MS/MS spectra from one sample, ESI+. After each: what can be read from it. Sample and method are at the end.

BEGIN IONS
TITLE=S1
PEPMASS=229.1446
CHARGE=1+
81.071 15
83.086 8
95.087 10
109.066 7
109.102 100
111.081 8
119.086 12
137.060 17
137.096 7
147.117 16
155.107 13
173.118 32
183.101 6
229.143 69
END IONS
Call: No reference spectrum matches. Tentative formulas, best first: C12H21O4+ 0.83. Top candidate: [M+H]+ of C12H20O4. If C12H21O4+: fragment formulas: 173.118 C9H17O3+, 155.107 C9H15O2+, 147.117 C11H15+, 137.096 C9H13O+, 119.086 C9H11+, 111.081 C7H11O+, 109.102 C8H13+, 109.066 C7H9O+, 95.087 C7H11+, 83.086 C6H11+, 81.071 C6H9+. Retention time: 0.1 min. Energy setting: 25.

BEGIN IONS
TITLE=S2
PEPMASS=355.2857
81.071 27 C6H9+
83.086 24 C6H11+
90.978 16
95.086 36 C7H11+
97.102 15 C7H13+
109.102 25 C8H13+
111.118 13 C8H15+
123.118 13 C9H15+
245.228 17 C18H29+
263.238 18
299.259 13
308.902 47
331.917 13
355.287 100 precursor
END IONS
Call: Ion formula C21H39O4+; adduct and structure open. Retention time: 0.1 min. Energy setting: 25.

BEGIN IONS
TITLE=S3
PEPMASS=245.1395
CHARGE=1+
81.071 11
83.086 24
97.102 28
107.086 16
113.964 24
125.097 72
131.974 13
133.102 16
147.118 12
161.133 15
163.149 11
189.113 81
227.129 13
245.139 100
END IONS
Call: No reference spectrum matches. Formula: undetermined. By mass alone: 125.097 C8H13O+, 107.086 C8H11+, 97.102 C7H13+, 83.086 C6H11+, 81.071 C6H9+. The spectrum may be mixed. Retention time: 0.1 min. Energy setting: 25.

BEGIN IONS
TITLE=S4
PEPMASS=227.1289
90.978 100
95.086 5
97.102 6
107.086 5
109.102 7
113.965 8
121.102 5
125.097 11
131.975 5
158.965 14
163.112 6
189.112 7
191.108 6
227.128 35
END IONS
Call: Ion formula probably C12H19O4+. Some main peaks are unassigned, so the spectrum may be mixed. The spectrum may be mixed. Retention time: 0.1 min. Energy setting: 25.

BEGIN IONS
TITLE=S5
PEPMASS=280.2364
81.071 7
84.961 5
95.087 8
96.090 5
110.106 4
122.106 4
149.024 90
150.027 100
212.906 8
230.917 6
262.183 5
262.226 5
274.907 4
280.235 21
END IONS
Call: Ion formula C18H31O2+; adduct and structure open. The selected precursor is its M+1 isotope peak. The spectrum may be mixed. Retention time: 0.1 min. Energy setting: 25.

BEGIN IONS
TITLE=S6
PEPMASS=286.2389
81.071 14 C6H9+
90.978 15
95.086 11 C7H11+
110.932 9
141.129 12 C9H17O+
155.143 23 C10H19O+
193.784 8
205.196 13 C15H25+ loss of CH7NO3
220.907 15
223.206 23
251.202 100 C16H27O2+ loss of H2O + NH3
268.201 12
269.212 83
END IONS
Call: C16H32NO3+; most likely C16H28O3 as [M+NH4]+. No structure assigned. This scan alone may not settle the call. Retention time: 0.2 min. Energy setting: 25.

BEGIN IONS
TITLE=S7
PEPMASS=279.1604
80.949 4
81.071 5 C6H9+
95.086 5 C7H11+
109.102 3
123.117 2
135.118 2
149.024 100 C8H5O3+
167.035 2
261.222 3
END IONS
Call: C16H23O4+; most likely C16H22O4 as [M+H]+. No structure assigned. Class: Benzene and substituted derivatives. Retention time: 0.2 min. Energy setting: 25.
Candidates for C16H22O4 [M+H]+, with the chance of each: Dibutyl phthalate, CCCCOC(=O)c1ccccc1C(=O)OCCCC 0.30; Diisobutyl phthalate, CC(C)COC(=O)c1ccccc1C(=O)OCC(C)C 0.07; MEHP, CCCCC(CC)COC(=O)c1ccccc1C(=O)O 0.05; something else 0.58

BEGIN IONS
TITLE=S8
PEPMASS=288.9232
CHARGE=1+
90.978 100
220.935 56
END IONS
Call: Likely inorganic or metal-containing ion. Retention time: 0.2 min. Energy setting: 25.

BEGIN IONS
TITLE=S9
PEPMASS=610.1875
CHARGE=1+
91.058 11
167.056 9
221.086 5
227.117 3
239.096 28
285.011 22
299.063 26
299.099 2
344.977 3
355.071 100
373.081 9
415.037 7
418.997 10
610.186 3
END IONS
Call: Likely siloxane background ion. Retention time: 0.2 min. Energy setting: 25.

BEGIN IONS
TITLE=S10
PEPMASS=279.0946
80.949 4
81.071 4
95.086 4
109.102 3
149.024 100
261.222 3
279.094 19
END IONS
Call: Ion formula probably C18H16OP+. The call may need more than this one scan. Some main peaks are unassigned, so the spectrum may be mixed. The spectrum may be mixed. Retention time: 0.2 min. Energy setting: 25.

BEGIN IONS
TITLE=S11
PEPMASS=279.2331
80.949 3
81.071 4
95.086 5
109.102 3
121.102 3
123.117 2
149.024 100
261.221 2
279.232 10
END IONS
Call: Ion formula C18H31O2+; adduct and structure open. Some main peaks are unassigned, so the spectrum may be mixed. The spectrum may be mixed. Retention time: 0.2 min. Energy setting: 25.

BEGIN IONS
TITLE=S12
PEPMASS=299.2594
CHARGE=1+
81.071 97 C6H9+
83.086 90 C6H11+
95.086 95 C7H11+
97.102 100 C7H13+
109.102 56 C8H13+
111.118 69 C8H15+
121.102 44 C9H13+
123.117 53 C9H15+
155.144 47 C10H19O+
161.133 49
245.229 83 C18H29+ loss of 3 H2O
253.253 45
263.237 55
299.259 59 precursor
END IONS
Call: C18H35O3+; most likely C18H34O3 as [M+H]+. No structure assigned. Retention time: 0.2 min. Energy setting: 25.
Candidates for C18H34O3 [M+H]+, with the chance of each: FA 18:1+1O, CCCCCCCCC1OC1CCCCCCCC(=O)O 0.11; 10-Oxooctadecanoic acid, CCCCCCCCC(=O)CCCCCCCCC(=O)O 0.05; 12-Oxooctadecanoic acid, CCCCCCC(=O)CCCCCCCCCCC(=O)O 0.04; something else 0.80

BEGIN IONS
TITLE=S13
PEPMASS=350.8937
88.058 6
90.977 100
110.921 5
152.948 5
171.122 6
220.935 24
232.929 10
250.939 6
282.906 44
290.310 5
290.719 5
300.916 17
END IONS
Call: Likely inorganic or metal-containing ion. Retention time: 0.2 min. Energy setting: 25.

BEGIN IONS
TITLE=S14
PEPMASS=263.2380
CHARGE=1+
81.071 23 C6H9+
95.086 24 C7H11+
109.102 22 C8H13+
119.087 12 C9H11+
121.102 12 C9H13+
123.118 14 C9H15+
133.102 16 C10H13+
135.118 14 C10H15+
147.118 12 C11H15+
149.133 12 C11H17+
161.134 15 C12H17+
228.028 12
245.227 61
263.238 100 precursor
END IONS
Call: Ion formula C18H31O+; adduct and structure open. Retention time: 0.2 min. Energy setting: 25.

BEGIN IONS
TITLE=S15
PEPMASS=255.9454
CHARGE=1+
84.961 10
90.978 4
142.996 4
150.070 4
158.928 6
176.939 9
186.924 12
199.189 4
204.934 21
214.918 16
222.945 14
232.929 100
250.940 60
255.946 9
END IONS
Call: Likely inorganic or metal-containing ion. Retention time: 0.2 min. Energy setting: 25.

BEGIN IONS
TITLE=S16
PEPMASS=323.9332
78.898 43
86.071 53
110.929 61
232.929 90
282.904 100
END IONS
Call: Likely inorganic or metal-containing ion. Retention time: 0.2 min. Energy setting: 25.

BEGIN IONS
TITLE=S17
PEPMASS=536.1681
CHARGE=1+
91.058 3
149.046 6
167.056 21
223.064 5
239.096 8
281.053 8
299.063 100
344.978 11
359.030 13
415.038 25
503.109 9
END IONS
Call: Likely siloxane background ion. Retention time: 0.3 min. Energy setting: 25.

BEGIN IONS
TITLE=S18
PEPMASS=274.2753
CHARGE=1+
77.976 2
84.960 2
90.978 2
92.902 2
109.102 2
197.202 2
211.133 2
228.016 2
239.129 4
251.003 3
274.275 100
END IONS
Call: Ion formula probably C16H36NO2+. Retention time: 0.3 min. Energy setting: 25.

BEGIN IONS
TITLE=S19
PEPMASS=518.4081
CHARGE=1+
90.978 20
189.113 21 C9H17O4+
227.130 41 C12H19O4+
230.876 19
245.141 43 C12H21O5+
313.276 44 C19H37O3+
330.842 20
483.372 100 C28H51O6+ loss of H2O + NH3
END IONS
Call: Ion formula probably C28H56NO7+. Retention time: 0.3 min. Energy setting: 25.

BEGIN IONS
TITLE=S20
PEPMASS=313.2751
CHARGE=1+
81.071 30 C6H9+
83.086 20 C6H11+
85.102 11 C6H13+
90.977 23
95.086 25 C7H11+
97.102 20 C7H13+
109.102 26 C8H13+
121.102 12 C9H13+
123.118 17 C9H15+
248.901 11
271.227 36
277.216 22
295.228 36
313.275 100 precursor
END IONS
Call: Ion formula C19H37O3+; adduct and structure open. Possibly formed in the source. The spectrum may be mixed. Retention time: 0.3 min. Energy setting: 25.

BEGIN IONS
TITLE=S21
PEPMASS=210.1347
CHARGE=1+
80.083 10
88.077 12 C4H10NO+
91.055 8 C7H7+
104.030 7
106.087 73 C4H12NO2+
118.087 16 C5H12NO2+ loss of C3H8O3
150.028 11
168.029 10
192.066 11
192.102 10
210.134 100 precursor
END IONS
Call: [M+H]+ of C8H19NO5; a weak lead is bis-tris, OCCN(CCO)C(CO)(CO)CO or something close to it. Retention time: 0.3 min. Energy setting: 25.
Candidates for C8H19NO5 [M+H]+, with the chance of each: bis-tris, OCCN(CCO)C(CO)(CO)CO 0.31; something else 0.69

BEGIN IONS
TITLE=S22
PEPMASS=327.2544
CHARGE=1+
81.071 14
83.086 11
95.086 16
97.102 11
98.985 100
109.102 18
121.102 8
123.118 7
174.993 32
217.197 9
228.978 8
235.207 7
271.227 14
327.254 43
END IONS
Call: Ion formula C19H35O4+; adduct and structure open. This scan alone may not settle the call. Retention time: 0.3 min. Energy setting: 25.

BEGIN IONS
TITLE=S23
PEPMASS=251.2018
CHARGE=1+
81.071 33 C6H9+
93.071 18 C7H9+
95.086 30 C7H11+
98.985 100
107.086 14 C8H11+
109.102 35 C8H13+
121.102 24 C9H13+
123.117 17 C9H15+
133.102 19 C10H13+
135.117 16 C10H15+
147.117 15 C11H15+
215.181 25 C16H23+ loss of 2 H2O
233.191 30
251.201 99 precursor
END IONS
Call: Ion formula C16H27O2+; adduct and structure open. Retention time: 0.3 min. Energy setting: 25.

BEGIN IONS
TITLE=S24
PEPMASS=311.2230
81.071 44 C6H9+
83.086 22 C6H11+
95.086 45 C7H11+
109.102 33 C8H13+
121.102 29 C9H13+
123.117 19 C9H15+
135.117 37 C10H15+
164.921 84
247.205 34
251.201 20
265.218 25 C17H29O2+ loss of CH2O2
275.202 96 C18H27O2+ loss of 2 H2O
279.233 33
293.212 100
END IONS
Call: Ion formula C18H31O4+; adduct and structure open. Retention time: 0.3 min. Energy setting: 25.

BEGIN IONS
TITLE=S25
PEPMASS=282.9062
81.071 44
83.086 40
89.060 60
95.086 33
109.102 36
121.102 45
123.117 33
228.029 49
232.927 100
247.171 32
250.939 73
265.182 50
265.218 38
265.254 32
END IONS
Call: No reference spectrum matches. Formula: undetermined. By mass alone: 81.071 C6H9+. The spectrum may be mixed. Retention time: 0.3 min. Energy setting: 25.

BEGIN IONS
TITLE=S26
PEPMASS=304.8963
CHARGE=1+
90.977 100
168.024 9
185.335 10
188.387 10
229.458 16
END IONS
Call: Likely inorganic or metal-containing ion. This scan alone may not settle the call. Retention time: 0.4 min. Energy setting: 25.

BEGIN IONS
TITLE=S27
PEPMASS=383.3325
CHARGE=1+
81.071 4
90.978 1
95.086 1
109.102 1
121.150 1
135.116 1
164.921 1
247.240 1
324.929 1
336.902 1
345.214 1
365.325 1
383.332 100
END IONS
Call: Ion formula C27H43O+; adduct and structure open. This scan alone may not settle the call. Retention time: 0.4 min. Energy setting: 25.

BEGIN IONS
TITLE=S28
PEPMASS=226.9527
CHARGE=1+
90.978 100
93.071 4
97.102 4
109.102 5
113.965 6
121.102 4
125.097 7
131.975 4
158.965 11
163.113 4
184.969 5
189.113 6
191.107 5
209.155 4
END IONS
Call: Reads as salt cluster ion (C3HO4F3Na3+). The spectrum may be mixed. Retention time: 0.4 min. Energy setting: 25.

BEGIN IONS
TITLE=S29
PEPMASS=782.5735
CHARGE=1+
113.913 10
184.074 100 C5H15NO4P+
504.253 9
750.555 10
END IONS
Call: C44H81NO8P+; most likely C44H80NO8P as [M+H]+. No structure assigned. Retention time: 0.5 min. Energy setting: 25.

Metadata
Organism: Mus musculus
Mass spectrometer: Thermo Q Exactive Plus Orbitrap
Study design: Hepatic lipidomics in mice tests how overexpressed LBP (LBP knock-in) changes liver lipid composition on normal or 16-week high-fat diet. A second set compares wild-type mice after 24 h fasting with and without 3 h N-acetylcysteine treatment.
Treatment: normal diet
Method: positive mode, reversed phase C18
Time: 16 weeks
Genotype: wild type
Material: liver
Project: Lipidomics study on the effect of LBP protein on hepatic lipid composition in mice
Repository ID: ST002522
